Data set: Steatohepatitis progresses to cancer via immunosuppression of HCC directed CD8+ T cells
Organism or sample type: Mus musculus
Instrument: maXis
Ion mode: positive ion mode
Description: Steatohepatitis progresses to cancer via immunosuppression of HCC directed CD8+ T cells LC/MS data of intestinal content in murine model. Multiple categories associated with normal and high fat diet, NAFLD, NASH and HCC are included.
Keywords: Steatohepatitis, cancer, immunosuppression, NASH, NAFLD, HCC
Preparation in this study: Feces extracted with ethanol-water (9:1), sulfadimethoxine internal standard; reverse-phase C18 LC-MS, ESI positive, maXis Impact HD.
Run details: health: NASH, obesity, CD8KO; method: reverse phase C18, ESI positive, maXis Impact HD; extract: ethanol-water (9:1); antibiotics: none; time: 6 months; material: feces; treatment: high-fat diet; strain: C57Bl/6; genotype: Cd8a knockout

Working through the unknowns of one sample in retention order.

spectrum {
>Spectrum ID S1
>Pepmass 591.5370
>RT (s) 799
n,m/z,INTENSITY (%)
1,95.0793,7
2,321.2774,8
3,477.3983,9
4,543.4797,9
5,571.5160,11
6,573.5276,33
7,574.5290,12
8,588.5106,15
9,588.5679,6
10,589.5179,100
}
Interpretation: Ion formula C38H71O4+; adduct and structure open.

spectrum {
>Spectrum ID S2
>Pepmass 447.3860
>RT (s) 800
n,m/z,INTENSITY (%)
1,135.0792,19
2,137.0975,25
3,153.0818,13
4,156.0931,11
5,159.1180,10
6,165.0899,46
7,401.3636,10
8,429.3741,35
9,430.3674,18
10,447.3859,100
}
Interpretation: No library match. No formula scored well. Neutral losses: H2O to 429.3741.

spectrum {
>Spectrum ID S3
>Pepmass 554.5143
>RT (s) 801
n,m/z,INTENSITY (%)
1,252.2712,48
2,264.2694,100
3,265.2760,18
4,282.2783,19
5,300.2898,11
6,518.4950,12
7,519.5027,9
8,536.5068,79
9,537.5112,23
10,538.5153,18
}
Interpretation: Ion formula C34H68NO4+; adduct and structure open. A better scan would help confirm this.

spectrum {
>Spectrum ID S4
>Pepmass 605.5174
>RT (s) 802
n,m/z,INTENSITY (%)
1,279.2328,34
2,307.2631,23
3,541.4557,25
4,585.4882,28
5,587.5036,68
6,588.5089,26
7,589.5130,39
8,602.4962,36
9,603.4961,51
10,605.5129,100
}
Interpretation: Ion formula probably C38H69O5+. A better scan would help confirm this.

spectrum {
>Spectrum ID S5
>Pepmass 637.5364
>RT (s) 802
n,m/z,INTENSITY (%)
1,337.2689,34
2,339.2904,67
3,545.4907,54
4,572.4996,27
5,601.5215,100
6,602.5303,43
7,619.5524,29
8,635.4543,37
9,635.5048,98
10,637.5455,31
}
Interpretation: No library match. No formula scored well.

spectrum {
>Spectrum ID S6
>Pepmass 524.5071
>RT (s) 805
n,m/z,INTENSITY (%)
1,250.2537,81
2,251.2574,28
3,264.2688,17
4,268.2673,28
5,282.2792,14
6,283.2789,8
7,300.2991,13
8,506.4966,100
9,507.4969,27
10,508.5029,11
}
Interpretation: Ion formula probably C33H66NO3+. A better scan would help confirm this.

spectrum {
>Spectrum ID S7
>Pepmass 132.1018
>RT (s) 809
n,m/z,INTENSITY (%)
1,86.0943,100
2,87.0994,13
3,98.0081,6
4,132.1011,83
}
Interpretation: Ion formula C6H14NO2+; adduct and structure open.

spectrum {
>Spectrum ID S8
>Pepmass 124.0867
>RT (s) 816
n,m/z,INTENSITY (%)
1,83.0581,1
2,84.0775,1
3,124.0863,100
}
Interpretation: Ion formula probably C6H10N3+. A better scan would help confirm this.

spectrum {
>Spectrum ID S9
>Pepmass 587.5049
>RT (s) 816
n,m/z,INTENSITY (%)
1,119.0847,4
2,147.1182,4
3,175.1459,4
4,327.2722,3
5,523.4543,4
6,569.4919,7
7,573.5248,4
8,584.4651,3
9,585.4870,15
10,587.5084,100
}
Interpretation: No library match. No formula scored well. Neutral losses: H2O to 569.4919. Small ions: 119.0847 C9H11+.

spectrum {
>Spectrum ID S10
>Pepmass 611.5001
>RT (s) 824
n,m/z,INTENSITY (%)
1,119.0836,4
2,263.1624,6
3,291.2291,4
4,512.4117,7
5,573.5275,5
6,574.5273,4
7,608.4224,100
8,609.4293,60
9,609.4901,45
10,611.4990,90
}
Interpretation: Ion formula probably C40H67O4+. A better scan would help confirm this. Some main peaks are unassigned, so the spectrum may be mixed.

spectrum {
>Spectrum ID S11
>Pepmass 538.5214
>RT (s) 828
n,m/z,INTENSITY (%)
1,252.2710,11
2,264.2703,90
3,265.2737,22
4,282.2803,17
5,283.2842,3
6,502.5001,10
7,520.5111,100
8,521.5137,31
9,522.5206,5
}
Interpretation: Ion formula C34H68NO3+; adduct and structure open. A better scan would help confirm this.

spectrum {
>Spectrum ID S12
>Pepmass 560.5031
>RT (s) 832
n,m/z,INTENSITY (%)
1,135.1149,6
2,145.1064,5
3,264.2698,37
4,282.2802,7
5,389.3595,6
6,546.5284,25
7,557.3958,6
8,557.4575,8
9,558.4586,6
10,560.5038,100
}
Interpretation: Ion formula probably C36H66NO3+.

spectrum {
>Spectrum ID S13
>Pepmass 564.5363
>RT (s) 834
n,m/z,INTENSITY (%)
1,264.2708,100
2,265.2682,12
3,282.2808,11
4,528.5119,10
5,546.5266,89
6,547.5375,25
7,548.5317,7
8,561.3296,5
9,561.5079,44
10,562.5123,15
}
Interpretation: Ion formula C36H70NO3+; adduct and structure open. A better scan would help confirm this.

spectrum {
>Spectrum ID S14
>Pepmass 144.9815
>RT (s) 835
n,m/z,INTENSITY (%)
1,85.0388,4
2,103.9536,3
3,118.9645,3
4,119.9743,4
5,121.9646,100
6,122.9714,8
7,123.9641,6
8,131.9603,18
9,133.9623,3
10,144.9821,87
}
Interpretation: Reads as inorganic or metal-containing ion.

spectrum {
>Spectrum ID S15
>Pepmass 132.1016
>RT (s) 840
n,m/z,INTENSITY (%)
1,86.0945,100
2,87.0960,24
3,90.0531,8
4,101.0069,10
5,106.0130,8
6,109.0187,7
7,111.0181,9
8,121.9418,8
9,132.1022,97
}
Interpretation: Ion formula C6H14NO2+; adduct and structure open. A better scan would help confirm this.

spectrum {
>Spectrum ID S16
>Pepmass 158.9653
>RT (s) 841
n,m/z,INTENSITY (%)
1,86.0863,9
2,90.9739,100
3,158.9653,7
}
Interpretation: Reads as salt cluster ion (C2H2O4Na3+). A better scan would help confirm this.

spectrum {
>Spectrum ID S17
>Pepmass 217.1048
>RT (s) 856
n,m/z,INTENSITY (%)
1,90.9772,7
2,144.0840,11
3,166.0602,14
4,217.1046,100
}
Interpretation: Reads as inorganic or metal-containing ion. A better scan would help confirm this.

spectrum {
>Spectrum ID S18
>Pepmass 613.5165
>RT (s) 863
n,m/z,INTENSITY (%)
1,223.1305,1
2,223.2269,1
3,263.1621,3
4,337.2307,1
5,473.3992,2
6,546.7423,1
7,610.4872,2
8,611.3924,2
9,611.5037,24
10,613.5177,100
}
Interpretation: Ion formula probably C40H69O4+. A better scan would help confirm this.

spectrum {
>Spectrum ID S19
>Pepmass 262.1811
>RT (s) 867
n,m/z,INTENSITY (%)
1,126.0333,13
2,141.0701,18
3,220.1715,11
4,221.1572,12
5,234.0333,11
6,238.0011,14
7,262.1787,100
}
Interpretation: Ion formula probably C16H24NO2+.

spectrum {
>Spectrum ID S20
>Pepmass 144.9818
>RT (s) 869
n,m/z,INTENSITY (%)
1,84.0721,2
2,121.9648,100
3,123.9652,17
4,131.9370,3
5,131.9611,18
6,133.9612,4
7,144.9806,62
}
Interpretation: Reads as inorganic or metal-containing ion.

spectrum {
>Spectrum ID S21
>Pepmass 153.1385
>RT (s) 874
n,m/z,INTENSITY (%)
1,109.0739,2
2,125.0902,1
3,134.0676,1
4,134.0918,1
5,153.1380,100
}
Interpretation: Ion formula probably C9H17N2+.

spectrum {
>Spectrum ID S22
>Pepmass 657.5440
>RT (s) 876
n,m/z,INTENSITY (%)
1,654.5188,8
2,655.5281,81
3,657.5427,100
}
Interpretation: Ion formula C40H74NaO5+; adduct and structure open.

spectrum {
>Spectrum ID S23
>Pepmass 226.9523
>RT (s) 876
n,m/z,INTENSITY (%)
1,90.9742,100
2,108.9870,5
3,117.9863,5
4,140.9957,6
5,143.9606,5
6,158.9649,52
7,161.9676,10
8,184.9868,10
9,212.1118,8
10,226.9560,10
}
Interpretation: Reads as inorganic or metal-containing ion.

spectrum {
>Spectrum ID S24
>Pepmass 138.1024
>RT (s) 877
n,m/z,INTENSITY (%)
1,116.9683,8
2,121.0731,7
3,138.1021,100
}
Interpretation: Ion formula probably C7H12N3+. A better scan would help confirm this.

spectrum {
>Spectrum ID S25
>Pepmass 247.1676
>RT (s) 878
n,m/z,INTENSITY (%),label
1,124.0867,100,C6H10N3+
2,125.0888,11,
3,148.0874,5,
4,165.1131,4,C8H13N4+ loss of C4H6N2
5,189.1169,5,
6,247.1659,22,precursor
}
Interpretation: Ion formula C12H19N6+; adduct and structure open. A better scan would help confirm this.

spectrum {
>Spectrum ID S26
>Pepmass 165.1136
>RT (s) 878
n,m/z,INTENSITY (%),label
1,85.0492,6,
2,85.0754,5,C4H9N2+ loss of C4H4N2
3,120.0786,5,
4,124.0871,31,C6H10N3+ loss of C2H3N
5,125.0826,10,C5H9N4+ loss of C3H4
6,147.0897,6,
7,148.0815,8,
8,148.1094,3,
9,149.0867,5,
10,165.1136,100,precursor
}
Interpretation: Ion formula C8H13N4+; adduct and structure open. A better scan would help confirm this.

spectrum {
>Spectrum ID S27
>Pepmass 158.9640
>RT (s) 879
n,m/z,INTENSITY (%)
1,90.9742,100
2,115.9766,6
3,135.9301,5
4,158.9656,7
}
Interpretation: Reads as inorganic or metal-containing ion. A better scan would help confirm this.

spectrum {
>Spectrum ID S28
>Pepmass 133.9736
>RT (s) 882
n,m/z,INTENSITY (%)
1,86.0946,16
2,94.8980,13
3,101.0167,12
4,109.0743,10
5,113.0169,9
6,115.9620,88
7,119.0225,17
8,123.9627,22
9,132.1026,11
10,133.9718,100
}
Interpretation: Ion formula probably C3H4NOS2+. A better scan would help confirm this.

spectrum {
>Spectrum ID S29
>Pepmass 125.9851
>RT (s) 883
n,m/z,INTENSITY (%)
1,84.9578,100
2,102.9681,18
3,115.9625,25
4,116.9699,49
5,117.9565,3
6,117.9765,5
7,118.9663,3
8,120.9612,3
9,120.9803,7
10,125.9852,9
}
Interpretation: Reads as inorganic or metal-containing ion.

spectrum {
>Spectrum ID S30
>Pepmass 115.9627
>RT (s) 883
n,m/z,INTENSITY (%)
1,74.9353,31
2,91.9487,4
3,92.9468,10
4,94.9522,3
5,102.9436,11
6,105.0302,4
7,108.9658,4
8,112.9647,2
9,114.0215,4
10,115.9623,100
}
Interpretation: Reads as inorganic or metal-containing ion. A better scan would help confirm this.

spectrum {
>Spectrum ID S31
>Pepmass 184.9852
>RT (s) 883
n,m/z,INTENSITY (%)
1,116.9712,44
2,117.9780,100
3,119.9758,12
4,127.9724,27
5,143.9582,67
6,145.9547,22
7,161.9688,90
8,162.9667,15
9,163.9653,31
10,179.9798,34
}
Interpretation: Reads as inorganic or metal-containing ion.

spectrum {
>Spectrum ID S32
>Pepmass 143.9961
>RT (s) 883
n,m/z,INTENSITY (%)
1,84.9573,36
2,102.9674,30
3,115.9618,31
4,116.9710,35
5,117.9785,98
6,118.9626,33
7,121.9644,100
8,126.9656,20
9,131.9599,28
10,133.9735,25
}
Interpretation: Reads as inorganic or metal-containing ion.

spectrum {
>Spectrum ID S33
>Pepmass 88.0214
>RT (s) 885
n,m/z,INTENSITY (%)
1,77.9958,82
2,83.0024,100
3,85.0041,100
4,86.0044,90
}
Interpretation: Ion formula probably C3H6NS+.

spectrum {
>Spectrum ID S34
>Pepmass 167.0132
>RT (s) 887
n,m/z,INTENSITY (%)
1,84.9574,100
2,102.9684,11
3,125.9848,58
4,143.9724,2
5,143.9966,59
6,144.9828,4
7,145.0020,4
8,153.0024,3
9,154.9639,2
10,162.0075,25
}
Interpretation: Reads as inorganic or metal-containing ion.
